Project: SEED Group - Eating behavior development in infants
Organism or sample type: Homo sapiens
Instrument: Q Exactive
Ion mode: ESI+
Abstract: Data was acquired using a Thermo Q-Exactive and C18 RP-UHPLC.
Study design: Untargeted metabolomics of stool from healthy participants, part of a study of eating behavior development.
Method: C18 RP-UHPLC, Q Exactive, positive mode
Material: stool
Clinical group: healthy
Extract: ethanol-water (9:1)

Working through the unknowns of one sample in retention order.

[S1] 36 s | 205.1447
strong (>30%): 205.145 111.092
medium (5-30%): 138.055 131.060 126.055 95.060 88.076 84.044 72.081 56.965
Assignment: Low-mass fragments fit 131.060 C8H7N2+, 111.092 C6H11N2+, 95.060 C5H7N2+, 72.081 C4H10N+.

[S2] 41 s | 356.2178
strong (>30%): 356.218 [precursor]
medium (5-30%): 338.207 [C17H28N3O4+ loss of H2O] 239.149 156.102 [C8H14NO2+] 154.123 [C9H16NO+] 133.086 118.086 [C5H12NO2+] 116.071 [C5H10NO2+] 89.060 84.081 [C5H10N+]
Assignment: Best ion formula, uncertain: C17H30N3O5+. Estimated probability 0.53.

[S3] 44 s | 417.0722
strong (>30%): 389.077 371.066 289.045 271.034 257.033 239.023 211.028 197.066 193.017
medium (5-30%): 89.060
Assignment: Mass differences fit CO to 389.077, CH2O2 to 371.066. Low-mass fragments fit 89.060 C4H9O2+. Formula candidates: C17H18N2NaO7S+, score 0.22.

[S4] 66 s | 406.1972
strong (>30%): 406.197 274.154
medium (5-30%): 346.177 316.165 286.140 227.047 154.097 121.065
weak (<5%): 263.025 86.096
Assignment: Mass differences fit C2H4O2 to 346.177, C5H8O4 to 274.154. Low-mass fragments fit 154.097 C7H12N3O+, 121.065 C8H9O+, 86.096 C5H12N+.

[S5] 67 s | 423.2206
strong (>30%): 423.222 [precursor]
medium (5-30%): 327.202 225.113 223.143 [C12H19N2O2+] 136.076 [C8H10NO+] 133.086 120.080 [C8H10N+] 89.060 [C4H9O2+] 86.097 [C5H12N+] 85.028 [C4H5O2+]
Assignment: Ion C18H32N4NaO6+, likely [M+Na]+ of C18H32N4O6; structure open. Another ion of the same compound would help confirm this. Estimated probability 0.89.

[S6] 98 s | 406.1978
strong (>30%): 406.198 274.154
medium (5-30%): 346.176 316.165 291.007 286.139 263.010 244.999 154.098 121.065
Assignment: Mass differences fit C2H4O2 to 346.176. Low-mass fragments fit 121.065 C8H9O+.

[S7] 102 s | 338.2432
strong (>30%): 338.243 [precursor] 156.138 [C9H18NO+ loss of C9H14N2O2] 86.096 [C5H12N+]
medium (5-30%): 197.128 [C10H17N2O2+ loss of C8H15NO] 189.043 183.113 [C9H15N2O2+ loss of C9H17NO] 142.123 [C8H16NO+ loss of C10H16N2O2] 120.080 [C8H10N+] 112.112 [C7H14N+] 84.081 [C5H10N+]
Assignment: Best ion formula, uncertain: C18H32N3O3+. Estimated probability 0.55.

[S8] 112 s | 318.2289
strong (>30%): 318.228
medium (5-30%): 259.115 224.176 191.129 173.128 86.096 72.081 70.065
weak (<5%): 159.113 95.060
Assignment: Low-mass fragments fit 95.060 C5H7N2+, 86.096 C5H12N+, 72.081 C4H10N+, 70.065 C4H8N+.

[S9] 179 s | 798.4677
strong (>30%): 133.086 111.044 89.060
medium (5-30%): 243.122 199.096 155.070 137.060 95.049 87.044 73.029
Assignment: Low-mass fragments fit 111.044 C6H7O2+, 95.049 C6H7O+, 89.060 C4H9O2+, 87.044 C4H7O2+, 73.029 C3H5O2+.

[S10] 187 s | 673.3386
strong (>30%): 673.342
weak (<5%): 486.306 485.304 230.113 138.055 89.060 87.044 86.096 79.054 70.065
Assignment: Low-mass fragments fit 138.055 C7H8NO2+, 89.060 C4H9O2+, 87.044 C4H7O2+, 86.096 C5H12N+, 79.054 C6H7+, 70.065 C4H8N+.

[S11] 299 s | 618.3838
strong (>30%): 442.352 [C25H48NO5+ loss of C6H8O6] 85.028 [C4H5O2+]
medium (5-30%): 618.386 [precursor] 424.342 [C25H46NO4+ loss of C6H10O7] 133.086 89.060 [C4H9O2+] 83.086 [C6H11+] 81.070 [C6H9+] 69.070 [C5H9+] 60.081 [C3H10N+]
Assignment: Ion C31H56NO11+, likely [M+H]+ of C31H55NO11; structure open. Class: Fatty Acyls. Estimated probability 0.83.

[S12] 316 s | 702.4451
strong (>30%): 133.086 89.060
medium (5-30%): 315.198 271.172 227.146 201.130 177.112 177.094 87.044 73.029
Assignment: Low-mass fragments fit 89.060 C4H9O2+, 87.044 C4H7O2+, 73.029 C3H5O2+.

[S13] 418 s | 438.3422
strong (>30%): 133.086 103.075 [C5H11O2+] 103.039 [C4H7O3+] 89.060 [C4H9O2+] 85.101 [C6H13+] 71.086 [C5H11+] 57.070 [C4H9+]
medium (5-30%): 227.201 [C14H27O2+] 87.044 [C4H7O2+] 59.050 [C3H7O+]
Assignment: Ion C22H48NO7+, likely [M+NH4]+ of C22H44O7; structure open. Estimated probability 0.88.
Chance of each structure for C22H44O7 [M+NH4]+: 3,6,9,12,15-Pentaoxaheptacosanoicacid, CCCCCCCCCCCCOCCOCCOCCOCCOCC(=O)O: 30%; CCCCCCCCCCCCOC(=O)COCCOCCOCCOCCO (in silico): 3%; something else: 67%

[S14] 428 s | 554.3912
strong (>30%): 227.201 [C14H27O2+]
medium (5-30%): 228.204 133.086 117.055 [C5H9O3+] 89.060 [C4H9O2+] 87.044 [C4H7O2+] 85.101 [C6H13+] 73.029 [C3H5O2+] 71.086 [C5H11+] 57.070 [C4H9+]
Assignment: Best ion formula, uncertain: C27H56NO10+. This scan alone may not settle the call. Estimated probability 0.88.

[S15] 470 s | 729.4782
strong (>30%): 729.475 [precursor] 284.266 283.262 [C18H35O2+] 133.086 89.060 [C4H9O2+] 87.044 [C4H7O2+]
medium (5-30%): 103.039 [C4H7O3+] 95.085 [C7H11+] 81.070 [C6H9+] 71.086 [C5H11+]
Assignment: Best ion formula, uncertain: C37H70NaO12+. Another ion of the same compound would help confirm this. Estimated probability 0.60.

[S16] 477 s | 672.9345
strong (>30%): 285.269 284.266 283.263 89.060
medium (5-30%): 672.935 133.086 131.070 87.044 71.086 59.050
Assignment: Low-mass fragments fit 131.070 C6H11O3+, 89.060 C4H9O2+, 87.044 C4H7O2+, 71.086 C5H11+, 59.050 C3H7O+.
